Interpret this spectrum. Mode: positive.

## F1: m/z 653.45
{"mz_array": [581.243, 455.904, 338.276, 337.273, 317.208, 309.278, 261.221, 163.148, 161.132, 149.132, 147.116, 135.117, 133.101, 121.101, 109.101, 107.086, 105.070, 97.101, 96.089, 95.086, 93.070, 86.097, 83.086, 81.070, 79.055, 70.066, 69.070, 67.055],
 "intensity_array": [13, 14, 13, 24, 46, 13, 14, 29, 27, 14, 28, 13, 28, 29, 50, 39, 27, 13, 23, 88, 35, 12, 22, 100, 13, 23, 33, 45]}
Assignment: Small ions: 163.148 C12H19+, 161.132 C12H17+, 149.132 C11H17+, 147.116 C11H15+, 135.117 C10H15+, 133.101 C10H13+, 109.101 C8H13+, 107.086 C8H11+, 105.070 C8H9+, 97.101 C7H13+, 95.086 C7H11+, 93.070 C7H9+. RT = 4043 s

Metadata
Species: Aspergillus wentii
Mass spectrometer: Q Exactive
Study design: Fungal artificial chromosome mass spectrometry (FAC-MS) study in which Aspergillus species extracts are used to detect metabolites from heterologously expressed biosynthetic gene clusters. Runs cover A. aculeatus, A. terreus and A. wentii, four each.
Study: FAC-MS A terreus
